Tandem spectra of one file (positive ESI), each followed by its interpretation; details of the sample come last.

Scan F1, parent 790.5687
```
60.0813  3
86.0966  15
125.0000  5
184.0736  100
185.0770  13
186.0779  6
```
Best ion formula, uncertain: C44H82NNaO7P+. Likely class: Glycerophospholipids. Eluted at 434 s.
Fragment ions: 86.0966 = C5H12N+

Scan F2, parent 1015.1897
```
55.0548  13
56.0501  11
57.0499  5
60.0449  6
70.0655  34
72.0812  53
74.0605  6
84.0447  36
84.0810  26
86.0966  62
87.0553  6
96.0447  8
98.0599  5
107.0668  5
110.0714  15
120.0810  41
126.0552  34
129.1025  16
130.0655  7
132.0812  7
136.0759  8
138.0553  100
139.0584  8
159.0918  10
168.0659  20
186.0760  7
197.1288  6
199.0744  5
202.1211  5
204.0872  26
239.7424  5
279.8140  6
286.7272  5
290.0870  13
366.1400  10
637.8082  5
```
Fragments with one fitting formula: 168.0659 C8H10NO3+, 159.0918 C10H11N2+, 138.0553 C7H8NO2+, 136.0759 C8H10NO+, 132.0812 C9H10N+, 130.0655 C9H8N+, 129.1025 C6H13N2O+, 126.0552 C6H8NO2+, 120.0810 C8H10N+, 110.0714 C5H8N3+, 98.0599 C5H8NO+, 96.0447 C5H6NO+, 87.0553 C3H7N2O+, 86.0966 C5H12N+, 84.0810 C5H10N+, 84.0447 C4H6NO+, 74.0605 C3H8NO+, 72.0812 C4H10N+, 70.0655 C4H8N+, 60.0449 C2H6NO+, 56.0501 C3H6N+, 55.0548 C4H7+. Eluted at 247 s.

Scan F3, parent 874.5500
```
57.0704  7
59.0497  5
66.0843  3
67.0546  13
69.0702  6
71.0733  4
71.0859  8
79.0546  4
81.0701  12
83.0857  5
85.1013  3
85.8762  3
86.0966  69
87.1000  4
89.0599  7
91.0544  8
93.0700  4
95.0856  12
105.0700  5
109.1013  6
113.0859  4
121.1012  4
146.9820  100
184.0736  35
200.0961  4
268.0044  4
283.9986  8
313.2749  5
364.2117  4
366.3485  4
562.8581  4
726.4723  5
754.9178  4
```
Fragments with one fitting formula: 109.1013 C8H13+, 95.0856 C7H11+, 91.0544 C7H7+, 89.0599 C4H9O2+, 86.0966 C5H12N+, 81.0701 C6H9+, 71.0859 C5H11+, 69.0702 C5H9+, 67.0546 C5H7+, 57.0704 C4H9+. Eluted at 490 s.

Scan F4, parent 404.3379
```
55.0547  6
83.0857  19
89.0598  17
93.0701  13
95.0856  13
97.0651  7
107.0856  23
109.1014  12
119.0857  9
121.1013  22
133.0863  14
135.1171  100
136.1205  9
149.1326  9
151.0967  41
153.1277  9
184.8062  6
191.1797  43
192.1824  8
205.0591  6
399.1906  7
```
Ranked ion formulas (unconfirmed): C22H46NO5+ 0.76. The first would be C22H42O5 as [M+NH4]+. If C22H46NO5+: peaks explained: 191.1797 C14H23+, 153.1277 C10H17O+, 151.0967 C6H15O4+, 149.1326 C11H17+, 135.1171 C10H15+, 121.1013 C9H13+, 119.0857 C9H11+, 109.1014 C8H13+, 107.0856 C8H11+, 97.0651 C6H9O+, 95.0856 C7H11+, 93.0701 C7H9+, 83.0857 C6H11+, 55.0547 C4H7+. Eluted at 279 s.

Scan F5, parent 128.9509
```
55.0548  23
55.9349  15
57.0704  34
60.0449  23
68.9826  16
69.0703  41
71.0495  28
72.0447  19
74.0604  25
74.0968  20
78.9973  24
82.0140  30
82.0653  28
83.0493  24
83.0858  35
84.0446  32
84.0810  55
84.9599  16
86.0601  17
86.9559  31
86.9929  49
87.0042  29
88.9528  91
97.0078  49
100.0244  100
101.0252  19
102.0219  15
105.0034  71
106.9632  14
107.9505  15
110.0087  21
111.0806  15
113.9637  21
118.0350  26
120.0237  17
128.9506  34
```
Losses from the precursor: CO2 to 84.9599. Eluted at 134 s.

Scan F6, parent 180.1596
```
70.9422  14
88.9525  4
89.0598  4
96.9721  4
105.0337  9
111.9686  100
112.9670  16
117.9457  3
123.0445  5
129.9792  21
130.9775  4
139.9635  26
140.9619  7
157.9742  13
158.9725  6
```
Likely inorganic or metal-containing ion. Eluted at 35 s.

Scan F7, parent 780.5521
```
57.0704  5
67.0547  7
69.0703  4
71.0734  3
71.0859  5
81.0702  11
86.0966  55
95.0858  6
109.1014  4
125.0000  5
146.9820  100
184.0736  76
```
Best ion formula, uncertain: C44H79NO8P+. Eluted at 497 s.
Fragment ions: 184.0736 = C5H15NO4P+; 125.0000 = C2H6O4P+; 95.0858 = C7H11+; 86.0966 = C5H12N+; 81.0702 = C6H9+; 71.0859 = C5H11+; 67.0547 = C5H7+; 57.0704 = C4H9+

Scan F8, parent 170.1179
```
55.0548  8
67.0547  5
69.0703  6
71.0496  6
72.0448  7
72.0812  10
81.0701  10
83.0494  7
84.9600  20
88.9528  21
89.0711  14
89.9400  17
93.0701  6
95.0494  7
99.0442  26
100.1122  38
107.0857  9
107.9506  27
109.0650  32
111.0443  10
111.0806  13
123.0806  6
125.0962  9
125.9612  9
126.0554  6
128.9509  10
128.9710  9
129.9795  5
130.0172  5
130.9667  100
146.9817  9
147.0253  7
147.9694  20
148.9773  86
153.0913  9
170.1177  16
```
Best ion formula, uncertain: C9H16NO2+. Some main peaks are unassigned, so the spectrum may be mixed. Eluted at 37 s.

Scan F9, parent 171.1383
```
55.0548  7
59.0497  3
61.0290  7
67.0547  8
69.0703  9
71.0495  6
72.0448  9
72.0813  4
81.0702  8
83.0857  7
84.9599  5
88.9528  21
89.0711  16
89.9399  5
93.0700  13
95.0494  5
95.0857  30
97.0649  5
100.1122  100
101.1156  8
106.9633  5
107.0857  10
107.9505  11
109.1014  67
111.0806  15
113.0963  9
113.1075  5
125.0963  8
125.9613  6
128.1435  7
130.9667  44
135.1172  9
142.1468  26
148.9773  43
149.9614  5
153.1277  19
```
Likely formula C10H18O2 ([M+H]+, ion C10H19O2+). Some main peaks are unassigned, so the spectrum may be mixed. Eluted at 194 s.

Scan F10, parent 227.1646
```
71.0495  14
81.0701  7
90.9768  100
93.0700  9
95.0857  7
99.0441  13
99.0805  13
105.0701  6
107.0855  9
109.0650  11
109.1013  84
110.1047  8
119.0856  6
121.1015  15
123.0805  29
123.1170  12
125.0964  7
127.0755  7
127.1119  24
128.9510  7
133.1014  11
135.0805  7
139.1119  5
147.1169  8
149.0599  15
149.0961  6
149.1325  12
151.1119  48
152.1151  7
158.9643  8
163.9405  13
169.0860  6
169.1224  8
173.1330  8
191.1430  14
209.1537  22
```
Likely formula C13H22O3 ([M+H]+, ion C13H23O3+). Eluted at 160 s.
Fragment ions: 209.1537 = C13H21O2+ (loss of H2O); 191.1430 = C13H19O+ (loss of 2 H2O); 173.1330 = C13H17+ (loss of 3 H2O); 169.1224 = C10H17O2+ (loss of C3H6O); 169.0860 = C9H13O3+ (loss of C4H10); 151.1119 = C10H15O+ (loss of C3H8O2); 149.1325 = C11H17+ (loss of C2H6O3); 149.0961 = C10H13O+ (loss of C3H10O2); 147.1169 = C11H15+ (loss of C2H8O3); 139.1119 = C9H15O+ (loss of C4H8O2); 133.1014 = C10H13+ (loss of C3H10O3); 127.1119 = C8H15O+ (loss of C5H8O2); 127.0755 = C7H11O2+ (loss of C6H12O); 125.0964 = C8H13O+ (loss of C5H10O2); 123.1170 = C9H15+ (loss of C4H8O3); 123.0805 = C8H11O+ (loss of C5H12O2); 121.1015 = C9H13+ (loss of C4H10O3); 119.0856 = C9H11+ (loss of C4H12O3); 109.1013 = C8H13+ (loss of C5H10O3); 109.0650 = C7H9O+ (loss of C6H14O2); 107.0855 = C8H11+ (loss of C5H12O3); 105.0701 = C8H9+ (loss of C5H14O3); 99.0805 = C6H11O+ (loss of C7H12O2); 99.0441 = C5H7O2+ (loss of C8H16O); 95.0857 = C7H11+ (loss of C6H12O3); 93.0700 = C7H9+ (loss of C6H14O3); 81.0701 = C6H9+ (loss of C7H14O3); 71.0495 = C4H7O+ (loss of C9H16O2)

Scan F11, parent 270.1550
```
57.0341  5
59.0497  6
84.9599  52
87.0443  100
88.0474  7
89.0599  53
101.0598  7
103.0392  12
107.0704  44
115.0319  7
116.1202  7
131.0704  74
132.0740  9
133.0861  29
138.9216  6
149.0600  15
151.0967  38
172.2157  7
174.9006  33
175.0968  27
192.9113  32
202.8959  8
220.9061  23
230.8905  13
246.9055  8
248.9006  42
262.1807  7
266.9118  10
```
Best ion formula, uncertain: C10H24NO7+. Eluted at 54 s.
Fragment ions: 175.0968 = C8H15O4+ (loss of C2H9NO3); 151.0967 = C6H15O4+ (loss of C4H9NO3); 133.0861 = C6H13O3+ (loss of C4H11NO4); 131.0704 = C6H11O3+ (loss of C4H13NO4); 107.0704 = C4H11O3+ (loss of C6H13NO4); 103.0392 = C4H7O3+ (loss of C6H17NO4); 101.0598 = C5H9O2+ (loss of C5H15NO5); 89.0599 = C4H9O2+ (loss of C6H15NO5); 87.0443 = C4H7O2+ (loss of C6H17NO5); 59.0497 = C3H7O+; 57.0341 = C3H5O+

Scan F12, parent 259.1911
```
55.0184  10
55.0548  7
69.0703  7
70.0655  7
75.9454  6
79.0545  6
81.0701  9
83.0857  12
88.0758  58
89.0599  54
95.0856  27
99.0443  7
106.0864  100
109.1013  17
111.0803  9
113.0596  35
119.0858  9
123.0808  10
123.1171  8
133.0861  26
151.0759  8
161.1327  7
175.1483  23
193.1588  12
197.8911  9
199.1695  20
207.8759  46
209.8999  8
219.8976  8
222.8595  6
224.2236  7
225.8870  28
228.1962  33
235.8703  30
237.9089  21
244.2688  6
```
Best ion formula, uncertain: C14H27O4+. Some main peaks are unassigned, so the spectrum may be mixed. Eluted at 239 s.

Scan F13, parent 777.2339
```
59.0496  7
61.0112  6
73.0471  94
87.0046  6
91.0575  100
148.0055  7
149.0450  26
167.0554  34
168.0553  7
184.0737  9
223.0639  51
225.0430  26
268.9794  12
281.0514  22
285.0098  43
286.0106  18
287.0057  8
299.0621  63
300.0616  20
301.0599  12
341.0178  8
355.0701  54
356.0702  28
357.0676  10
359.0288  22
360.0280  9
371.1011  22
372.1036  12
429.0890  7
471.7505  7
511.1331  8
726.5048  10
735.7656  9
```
Fragments with one fitting formula: 168.0553 C10H6N3+, 149.0450 C5H9O5+, 59.0496 C3H7O+. Eluted at 467 s.

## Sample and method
MS platform: Q Exactive
Run type: blank
Method: C18 positive mode DDA Q Exactive
Project: Maternal Infant Mouse Antibiotics
